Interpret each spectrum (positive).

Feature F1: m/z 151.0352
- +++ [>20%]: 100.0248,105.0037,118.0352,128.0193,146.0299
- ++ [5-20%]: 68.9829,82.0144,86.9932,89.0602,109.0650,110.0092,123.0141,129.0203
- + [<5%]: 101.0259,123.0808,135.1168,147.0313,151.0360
Probably not a sample metabolite as such: magnesium adduct ion, MgC5H7N2O2+. Estimated probability 0.79. RT 10.2 min.

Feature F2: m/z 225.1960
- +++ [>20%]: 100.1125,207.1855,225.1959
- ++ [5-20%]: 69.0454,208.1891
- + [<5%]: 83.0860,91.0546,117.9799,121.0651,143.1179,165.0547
[M+H]+ of C13H24N2O, probably Dicyclohexylurea, O=C(NC1CCCCC1)NC1CCCCC1. Likely class: Organic carbonic acids and derivatives. Estimated probability 0.72. RT 10.2 min.
Structure candidates for C13H24N2O [M+H]+, most likely first: Dicyclohexylurea, O=C(NC1CCCCC1)NC1CCCCC1, p=0.72; something else, p=0.28
Peak formulas, by exact mass: 225.1959: precursor; 207.1855: C13H23N2+ (loss of H2O); 143.1179: C7H15N2O+ (loss of C6H10); 100.1125: C6H14N+ (loss of C7H11NO); 69.0454: C3H5N2+ (loss of C10H20O)

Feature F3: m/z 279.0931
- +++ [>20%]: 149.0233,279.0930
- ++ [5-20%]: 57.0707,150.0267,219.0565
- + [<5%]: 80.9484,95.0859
Ion formula probably C18H16OP+. RT 10.2 min.

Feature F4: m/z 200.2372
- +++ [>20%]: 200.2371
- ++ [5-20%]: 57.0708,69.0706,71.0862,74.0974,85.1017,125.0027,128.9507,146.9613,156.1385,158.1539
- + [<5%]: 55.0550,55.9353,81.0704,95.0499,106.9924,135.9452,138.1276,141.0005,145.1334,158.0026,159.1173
Composition C13H30N+; not identified further. RT 10.3 min.

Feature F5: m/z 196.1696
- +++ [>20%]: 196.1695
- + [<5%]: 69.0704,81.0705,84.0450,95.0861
C12H22NO+; most likely C12H21NO as [M+H]+. No structure assigned. Estimated probability 0.89. RT 10.2 min.
Structure candidates for C12H21NO [M+H]+, most likely first: Cornifronin A, CCCCC(C)C=C(C)C=CC(N)=O, p=0.15; something else, p=0.85
Peak formulas, by exact mass: 196.1695: precursor; 95.0861: C7H11+ (loss of C5H11NO); 84.0450: C4H6NO+ (loss of C8H16); 81.0705: C6H9+ (loss of C6H13NO); 69.0704: C5H9+ (loss of C7H13NO)

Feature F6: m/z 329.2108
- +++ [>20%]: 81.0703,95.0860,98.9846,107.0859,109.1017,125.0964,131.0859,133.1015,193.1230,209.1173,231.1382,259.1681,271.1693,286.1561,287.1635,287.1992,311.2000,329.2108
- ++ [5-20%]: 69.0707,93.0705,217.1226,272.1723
C21H29O3+; most likely C21H28O3 as [M+H]+. No structure assigned. Likely class: Benzopyrans. Estimated probability 0.82. RT 10.2 min.
Structure candidates for C21H28O3 [M+H]+, most likely first: CCCCCc1cc(O)c2c(c1)OC(C)(C)C1=C2C(=O)C(C)CC1, p=0.08; CCCCCc1cc(O)c2c(c1)OC(C)(C)C1=C2CC(C)CC1=O, p=0.08; something else, p=0.84
Peak formulas, by exact mass: 329.2108: precursor; 311.2000: C21H27O2+ (loss of H2O); 287.1635: C18H23O3+ (loss of C3H6); 286.1561: C18H22O3+•; 271.1693: C18H23O2+ (loss of C3H6O); 231.1382: C15H19O2+ (loss of C6H10O); 217.1226: C14H17O2+ (loss of C7H12O); 209.1173: C12H17O3+ (loss of C9H12); 193.1230: C12H17O2+ (loss of C9H12O); 133.1015: C10H13+ (loss of C11H16O3); 131.0859: C10H11+ (loss of C11H18O3); 125.0964: C8H13O+; 109.1017: C8H13+; 107.0859: C8H11+; 95.0860: C7H11+; 93.0705: C7H9+; 81.0703: C6H9+; 69.0707: C5H9+

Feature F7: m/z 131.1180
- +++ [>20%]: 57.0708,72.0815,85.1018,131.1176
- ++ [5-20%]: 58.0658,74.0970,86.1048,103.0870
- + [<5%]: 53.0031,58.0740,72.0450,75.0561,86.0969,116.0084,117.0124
C6H15N2O+; most likely C6H14N2O as [M+H]+. No structure assigned. Estimated probability 0.93. RT 10.3 min.
Structure candidates for C6H14N2O [M+H]+, most likely first: N-butyl-N-ethylnitrous amide, CCCCN(CC)N=O, p=0.31; something else, p=0.69
Peak formulas, by exact mass: 131.1176: precursor; 103.0870: C4H11N2O+ (loss of C2H4); 74.0970: C4H12N+ (loss of C2H3NO); 72.0815: C4H10N+ (loss of C2H5NO); 58.0658: C3H8N+ (loss of C3H7NO); 57.0708: C4H9+ (loss of C2H6N2O)

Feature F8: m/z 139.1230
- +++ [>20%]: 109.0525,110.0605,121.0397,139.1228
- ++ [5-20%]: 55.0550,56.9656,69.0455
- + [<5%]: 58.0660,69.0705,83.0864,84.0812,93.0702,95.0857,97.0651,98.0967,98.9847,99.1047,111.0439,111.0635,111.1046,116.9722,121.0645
Ion formula probably C8H15N2+. This spectrum alone may not be enough to confirm it. RT 10.2 min.

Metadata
Source given for the study: Water
Sample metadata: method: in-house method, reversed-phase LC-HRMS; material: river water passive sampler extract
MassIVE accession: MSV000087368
